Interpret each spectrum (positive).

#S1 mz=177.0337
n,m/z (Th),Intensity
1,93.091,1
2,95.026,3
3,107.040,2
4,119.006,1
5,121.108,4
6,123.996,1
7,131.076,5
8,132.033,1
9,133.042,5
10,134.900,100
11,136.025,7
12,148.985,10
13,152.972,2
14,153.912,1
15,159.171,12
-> Likely inorganic or metal-containing ion. A better scan would help confirm this. Observed at 1.5 min. Energy setting: 35.

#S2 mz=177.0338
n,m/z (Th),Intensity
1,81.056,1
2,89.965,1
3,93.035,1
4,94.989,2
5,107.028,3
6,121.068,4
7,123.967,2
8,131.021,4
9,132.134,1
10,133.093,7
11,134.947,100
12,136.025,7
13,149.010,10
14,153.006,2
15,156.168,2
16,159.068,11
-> Likely inorganic or metal-containing ion. A better scan would help confirm this. Observed at 1.3 min. Energy setting: 35.

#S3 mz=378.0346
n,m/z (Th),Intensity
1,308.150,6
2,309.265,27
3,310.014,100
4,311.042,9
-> Likely inorganic or metal-containing ion. A better scan would help confirm this. Observed at 1.4 min. Energy setting: 35.

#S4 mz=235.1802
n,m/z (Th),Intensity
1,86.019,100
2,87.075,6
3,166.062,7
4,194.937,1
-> Best ion formula, uncertain: C14H23N2O+. A better scan would help confirm this. Some main peaks are unassigned, so the spectrum may be mixed. Observed at 1.5 min. Energy setting: 35.

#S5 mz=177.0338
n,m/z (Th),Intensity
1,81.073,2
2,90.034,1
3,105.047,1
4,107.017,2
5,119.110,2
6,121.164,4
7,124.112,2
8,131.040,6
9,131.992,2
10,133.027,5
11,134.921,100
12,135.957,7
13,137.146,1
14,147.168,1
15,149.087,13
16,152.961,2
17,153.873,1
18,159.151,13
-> Likely inorganic or metal-containing ion. A better scan would help confirm this. Observed at 1.3 min. Energy setting: 35.

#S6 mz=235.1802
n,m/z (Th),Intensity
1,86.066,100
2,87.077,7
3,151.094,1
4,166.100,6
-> Best ion formula, uncertain: C14H23N2O+. A better scan would help confirm this. Some main peaks are unassigned, so the spectrum may be mixed. Observed at 1.5 min. Energy setting: 35.

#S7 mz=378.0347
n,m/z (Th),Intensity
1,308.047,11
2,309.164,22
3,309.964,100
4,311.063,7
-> Likely inorganic or metal-containing ion. A better scan would help confirm this. Observed at 1.3 min. Energy setting: 35.

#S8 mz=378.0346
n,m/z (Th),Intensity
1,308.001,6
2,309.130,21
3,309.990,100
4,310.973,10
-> Likely inorganic or metal-containing ion. A better scan would help confirm this. Observed at 1.4 min. Energy setting: 35.

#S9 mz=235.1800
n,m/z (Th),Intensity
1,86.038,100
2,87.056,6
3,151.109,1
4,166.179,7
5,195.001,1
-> Best ion formula, uncertain: C14H23N2O+. A better scan would help confirm this. Some main peaks are unassigned, so the spectrum may be mixed. Observed at 1.5 min. Energy setting: 35.

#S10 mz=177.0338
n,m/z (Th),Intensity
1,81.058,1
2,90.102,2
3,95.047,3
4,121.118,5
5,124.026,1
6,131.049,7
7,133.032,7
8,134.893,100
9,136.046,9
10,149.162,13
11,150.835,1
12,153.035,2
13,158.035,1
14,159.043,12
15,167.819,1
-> Likely inorganic or metal-containing ion. A better scan would help confirm this. Observed at 1.4 min. Energy setting: 35.

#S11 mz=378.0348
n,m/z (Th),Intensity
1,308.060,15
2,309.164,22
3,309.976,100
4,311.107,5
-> Likely inorganic or metal-containing ion. A better scan would help confirm this. Observed at 1.3 min. Energy setting: 35.

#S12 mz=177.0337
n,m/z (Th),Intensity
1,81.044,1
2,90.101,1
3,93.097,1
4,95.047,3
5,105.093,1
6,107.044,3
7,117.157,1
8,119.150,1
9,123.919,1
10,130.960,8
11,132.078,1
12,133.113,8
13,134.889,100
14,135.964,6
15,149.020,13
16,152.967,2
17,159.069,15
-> Likely inorganic or metal-containing ion. A better scan would help confirm this. Observed at 1.5 min. Energy setting: 35.

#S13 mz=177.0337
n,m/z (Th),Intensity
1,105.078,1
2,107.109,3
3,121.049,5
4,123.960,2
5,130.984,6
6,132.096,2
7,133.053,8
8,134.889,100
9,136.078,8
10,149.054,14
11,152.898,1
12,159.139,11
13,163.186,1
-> Likely inorganic or metal-containing ion. A better scan would help confirm this. Observed at 1.4 min. Energy setting: 35.

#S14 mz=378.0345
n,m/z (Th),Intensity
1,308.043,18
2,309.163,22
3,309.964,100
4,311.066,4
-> Likely inorganic or metal-containing ion. A better scan would help confirm this. Observed at 1.5 min. Energy setting: 35.

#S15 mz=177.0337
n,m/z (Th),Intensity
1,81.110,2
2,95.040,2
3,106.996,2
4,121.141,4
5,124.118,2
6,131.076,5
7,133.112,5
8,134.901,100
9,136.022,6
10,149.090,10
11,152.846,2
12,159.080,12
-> Likely inorganic or metal-containing ion. A better scan would help confirm this. Observed at 1.4 min. Energy setting: 35.

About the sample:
Listed for the study as a whole: Jatropha curcas, blank sample
Mass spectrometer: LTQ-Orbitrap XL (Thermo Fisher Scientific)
Sample metadata: organism: Jatropha curcas; dev stage: stage 1 (female flower-buds); isolate: KDRI2022_SE15_JC0001
Dataset: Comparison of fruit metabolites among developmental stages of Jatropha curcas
